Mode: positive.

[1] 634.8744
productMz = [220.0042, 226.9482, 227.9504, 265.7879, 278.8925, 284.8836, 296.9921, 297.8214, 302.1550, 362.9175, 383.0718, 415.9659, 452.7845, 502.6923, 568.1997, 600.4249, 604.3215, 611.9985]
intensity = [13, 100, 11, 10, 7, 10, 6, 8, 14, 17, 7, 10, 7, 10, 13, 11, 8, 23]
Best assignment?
Reads as inorganic or metal-containing ion. Estimated probability 0.65. It comes off at 729 s.

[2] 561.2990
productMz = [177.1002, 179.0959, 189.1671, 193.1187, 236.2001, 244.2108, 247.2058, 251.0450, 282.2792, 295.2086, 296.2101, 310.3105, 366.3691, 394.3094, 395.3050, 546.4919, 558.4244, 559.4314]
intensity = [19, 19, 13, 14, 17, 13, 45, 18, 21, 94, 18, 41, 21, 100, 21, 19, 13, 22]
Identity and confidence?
Formula candidates: C30H45N2O6S+ (score 0.15, explains 74%). It comes off at 580 s.

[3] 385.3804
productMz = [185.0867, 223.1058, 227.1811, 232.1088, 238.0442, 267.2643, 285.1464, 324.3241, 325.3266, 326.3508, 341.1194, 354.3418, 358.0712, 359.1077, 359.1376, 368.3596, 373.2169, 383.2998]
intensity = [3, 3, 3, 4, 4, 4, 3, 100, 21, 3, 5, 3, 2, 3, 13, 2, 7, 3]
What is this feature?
Tentative composition C23H49N2O2+. This scan alone may not settle the call. It comes off at 443 s.

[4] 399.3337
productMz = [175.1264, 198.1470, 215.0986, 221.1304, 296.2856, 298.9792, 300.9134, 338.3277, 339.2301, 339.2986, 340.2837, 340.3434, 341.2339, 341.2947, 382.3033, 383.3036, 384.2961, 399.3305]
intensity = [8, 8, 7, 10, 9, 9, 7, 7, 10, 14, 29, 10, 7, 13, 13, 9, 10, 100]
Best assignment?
Tentative composition C21H43N4O3+. This scan alone may not settle the call. It comes off at 360 s.

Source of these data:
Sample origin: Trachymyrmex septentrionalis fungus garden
Instrument: maXis
Sample: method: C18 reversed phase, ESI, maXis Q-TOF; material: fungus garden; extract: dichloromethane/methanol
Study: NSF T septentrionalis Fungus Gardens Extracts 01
